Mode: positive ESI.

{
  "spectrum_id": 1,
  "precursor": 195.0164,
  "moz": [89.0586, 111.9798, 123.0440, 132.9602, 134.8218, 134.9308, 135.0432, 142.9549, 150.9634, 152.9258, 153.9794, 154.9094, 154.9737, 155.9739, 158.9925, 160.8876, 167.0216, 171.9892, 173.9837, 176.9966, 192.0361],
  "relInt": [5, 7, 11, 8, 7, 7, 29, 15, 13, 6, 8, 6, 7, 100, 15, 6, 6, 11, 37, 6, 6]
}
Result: Reads as inorganic or metal-containing ion. (p = 0.80). tR 1.3 min.

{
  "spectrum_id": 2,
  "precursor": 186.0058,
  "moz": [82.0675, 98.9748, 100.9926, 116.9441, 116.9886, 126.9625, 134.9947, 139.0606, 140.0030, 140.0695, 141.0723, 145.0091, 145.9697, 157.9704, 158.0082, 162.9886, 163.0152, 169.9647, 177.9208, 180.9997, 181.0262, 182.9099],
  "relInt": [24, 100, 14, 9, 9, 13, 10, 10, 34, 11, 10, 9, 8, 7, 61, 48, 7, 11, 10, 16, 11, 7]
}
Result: Reads as calcium adduct ion (CaC6H7N2ONa+). A better scan would help confirm this. (p = 0.75). tR 1.4 min.

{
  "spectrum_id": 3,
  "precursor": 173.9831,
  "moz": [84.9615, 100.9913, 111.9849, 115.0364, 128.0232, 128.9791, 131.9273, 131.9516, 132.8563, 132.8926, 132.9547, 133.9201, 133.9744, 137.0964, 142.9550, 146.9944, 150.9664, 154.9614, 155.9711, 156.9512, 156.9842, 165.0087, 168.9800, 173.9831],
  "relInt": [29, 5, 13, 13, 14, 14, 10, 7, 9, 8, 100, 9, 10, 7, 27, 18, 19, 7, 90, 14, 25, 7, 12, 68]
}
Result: Reads as inorganic or metal-containing ion. (p = 0.65). tR 1.3 min.

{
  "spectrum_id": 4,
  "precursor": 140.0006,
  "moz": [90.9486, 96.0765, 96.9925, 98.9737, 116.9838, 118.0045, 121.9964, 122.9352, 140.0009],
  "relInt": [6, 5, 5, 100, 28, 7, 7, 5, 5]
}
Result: Reads as inorganic or metal-containing ion. A better scan would help confirm this. (p = 0.78). tR 1.2 min.

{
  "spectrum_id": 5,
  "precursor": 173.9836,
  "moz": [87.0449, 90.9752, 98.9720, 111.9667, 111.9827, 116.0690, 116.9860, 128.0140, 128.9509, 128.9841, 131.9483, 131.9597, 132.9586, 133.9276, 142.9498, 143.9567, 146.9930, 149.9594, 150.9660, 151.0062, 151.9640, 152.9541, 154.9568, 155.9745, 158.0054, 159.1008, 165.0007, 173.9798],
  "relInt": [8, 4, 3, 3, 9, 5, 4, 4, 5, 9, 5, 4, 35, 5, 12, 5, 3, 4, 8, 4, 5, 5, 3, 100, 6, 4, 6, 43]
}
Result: Reads as inorganic or metal-containing ion. (p = 0.80). tR 1.3 min.

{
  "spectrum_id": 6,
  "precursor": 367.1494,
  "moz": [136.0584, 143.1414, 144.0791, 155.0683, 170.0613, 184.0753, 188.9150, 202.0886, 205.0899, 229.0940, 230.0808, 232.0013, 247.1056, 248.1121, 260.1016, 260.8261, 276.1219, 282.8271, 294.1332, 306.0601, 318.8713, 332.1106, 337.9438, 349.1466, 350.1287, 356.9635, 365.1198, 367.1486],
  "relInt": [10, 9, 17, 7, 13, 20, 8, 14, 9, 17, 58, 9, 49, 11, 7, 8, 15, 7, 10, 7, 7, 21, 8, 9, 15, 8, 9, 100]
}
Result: Neutral losses: H2O + NH3 to 332.1106. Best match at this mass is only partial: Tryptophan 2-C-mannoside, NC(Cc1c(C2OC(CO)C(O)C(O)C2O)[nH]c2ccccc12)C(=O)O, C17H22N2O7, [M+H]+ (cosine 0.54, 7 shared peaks). tR 1.3 min.

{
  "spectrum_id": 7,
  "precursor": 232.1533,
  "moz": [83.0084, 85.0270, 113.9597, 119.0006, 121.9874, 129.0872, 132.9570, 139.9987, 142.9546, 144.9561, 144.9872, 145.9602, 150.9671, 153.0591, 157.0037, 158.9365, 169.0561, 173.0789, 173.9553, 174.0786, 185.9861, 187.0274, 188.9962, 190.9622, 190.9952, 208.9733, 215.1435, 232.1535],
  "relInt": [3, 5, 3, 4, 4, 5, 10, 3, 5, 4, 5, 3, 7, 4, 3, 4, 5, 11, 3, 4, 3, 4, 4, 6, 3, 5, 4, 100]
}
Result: The ion is C11H22NO4+. A better scan would help confirm this. tR 1.5 min.

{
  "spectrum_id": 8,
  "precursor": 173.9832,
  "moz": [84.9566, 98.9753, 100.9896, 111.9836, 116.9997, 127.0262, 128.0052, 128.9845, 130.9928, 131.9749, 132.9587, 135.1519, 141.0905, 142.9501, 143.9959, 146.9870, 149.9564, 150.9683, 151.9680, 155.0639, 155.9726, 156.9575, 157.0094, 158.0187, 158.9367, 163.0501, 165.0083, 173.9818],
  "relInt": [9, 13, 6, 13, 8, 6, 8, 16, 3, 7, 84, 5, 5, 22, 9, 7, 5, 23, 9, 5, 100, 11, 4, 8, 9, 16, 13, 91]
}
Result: Reads as inorganic or metal-containing ion. (p = 0.80). tR 1.3 min.

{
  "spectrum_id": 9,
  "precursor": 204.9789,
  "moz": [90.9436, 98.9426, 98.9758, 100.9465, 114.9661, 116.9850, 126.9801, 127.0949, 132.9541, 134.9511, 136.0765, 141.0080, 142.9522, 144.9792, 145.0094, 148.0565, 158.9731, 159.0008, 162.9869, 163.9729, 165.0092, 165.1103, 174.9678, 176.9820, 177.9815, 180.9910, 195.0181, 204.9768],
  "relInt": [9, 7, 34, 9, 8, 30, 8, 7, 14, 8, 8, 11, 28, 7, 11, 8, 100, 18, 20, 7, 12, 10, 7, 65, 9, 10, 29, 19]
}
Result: Reads as inorganic or metal-containing ion. (p = 0.65). tR 1.3 min.

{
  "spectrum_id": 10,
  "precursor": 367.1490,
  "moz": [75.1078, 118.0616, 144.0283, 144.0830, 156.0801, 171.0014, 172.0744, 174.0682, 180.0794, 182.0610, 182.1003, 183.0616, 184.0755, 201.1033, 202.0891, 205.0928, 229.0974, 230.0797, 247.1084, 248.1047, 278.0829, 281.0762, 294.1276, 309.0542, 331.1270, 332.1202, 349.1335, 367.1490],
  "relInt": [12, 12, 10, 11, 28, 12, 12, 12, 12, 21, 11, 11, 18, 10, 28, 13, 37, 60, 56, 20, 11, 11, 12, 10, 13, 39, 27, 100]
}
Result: The ion is C17H23N2O7+. A better scan would help confirm this. tR 1.2 min.

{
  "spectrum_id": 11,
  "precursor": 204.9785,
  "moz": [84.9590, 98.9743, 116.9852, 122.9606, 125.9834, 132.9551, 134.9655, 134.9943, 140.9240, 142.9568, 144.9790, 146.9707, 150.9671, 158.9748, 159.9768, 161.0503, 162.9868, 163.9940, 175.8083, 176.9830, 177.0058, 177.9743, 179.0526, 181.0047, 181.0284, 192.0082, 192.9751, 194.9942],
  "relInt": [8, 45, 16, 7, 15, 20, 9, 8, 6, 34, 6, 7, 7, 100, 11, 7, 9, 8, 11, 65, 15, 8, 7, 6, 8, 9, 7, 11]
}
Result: Reads as inorganic or metal-containing ion. (p = 0.65). tR 1.3 min.

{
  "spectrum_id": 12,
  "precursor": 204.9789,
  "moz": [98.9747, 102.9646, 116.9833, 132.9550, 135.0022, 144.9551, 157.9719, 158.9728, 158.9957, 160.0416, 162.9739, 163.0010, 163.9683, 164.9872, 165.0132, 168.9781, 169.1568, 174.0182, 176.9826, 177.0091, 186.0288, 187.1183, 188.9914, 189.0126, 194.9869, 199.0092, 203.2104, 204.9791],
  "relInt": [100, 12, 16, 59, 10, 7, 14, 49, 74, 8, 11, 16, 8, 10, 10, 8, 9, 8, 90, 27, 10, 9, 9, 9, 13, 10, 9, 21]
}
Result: Neutral losses: CO to 176.9826, CH2O2 to 158.9728. tR 1.4 min.

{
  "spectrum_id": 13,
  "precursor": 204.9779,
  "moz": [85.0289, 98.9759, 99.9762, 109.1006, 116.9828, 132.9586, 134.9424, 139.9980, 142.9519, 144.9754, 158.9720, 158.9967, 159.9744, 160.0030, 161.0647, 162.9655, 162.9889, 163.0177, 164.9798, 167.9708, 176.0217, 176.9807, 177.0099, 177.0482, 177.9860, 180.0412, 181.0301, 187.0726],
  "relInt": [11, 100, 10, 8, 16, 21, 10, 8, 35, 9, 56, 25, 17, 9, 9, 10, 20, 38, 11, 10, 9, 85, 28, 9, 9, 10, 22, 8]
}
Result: Reads as inorganic or metal-containing ion. A better scan would help confirm this. (p = 0.69). tR 1.2 min.

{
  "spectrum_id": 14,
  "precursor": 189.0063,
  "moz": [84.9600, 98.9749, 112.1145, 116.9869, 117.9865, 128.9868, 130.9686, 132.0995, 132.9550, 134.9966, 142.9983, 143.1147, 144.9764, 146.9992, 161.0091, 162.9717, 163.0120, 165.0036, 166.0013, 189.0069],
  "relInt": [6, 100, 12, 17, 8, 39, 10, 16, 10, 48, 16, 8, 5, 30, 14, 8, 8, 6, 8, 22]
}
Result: Tentative composition C6H6ClN2O3+. A better scan would help confirm this. tR 1.5 min.

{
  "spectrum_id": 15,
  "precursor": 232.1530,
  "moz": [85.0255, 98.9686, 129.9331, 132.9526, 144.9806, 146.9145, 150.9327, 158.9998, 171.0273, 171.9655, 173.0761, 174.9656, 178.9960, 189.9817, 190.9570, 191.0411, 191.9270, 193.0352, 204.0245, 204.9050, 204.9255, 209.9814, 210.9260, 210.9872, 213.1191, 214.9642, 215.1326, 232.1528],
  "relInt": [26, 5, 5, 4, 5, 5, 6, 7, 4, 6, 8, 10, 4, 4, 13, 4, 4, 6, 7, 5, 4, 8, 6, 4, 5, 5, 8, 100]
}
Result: The ion is C11H22NO4+. A better scan would help confirm this. tR 1.5 min.

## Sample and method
Source: Mus musculus
MS platform: maXis
Health: autism spectrum disorder model
Study: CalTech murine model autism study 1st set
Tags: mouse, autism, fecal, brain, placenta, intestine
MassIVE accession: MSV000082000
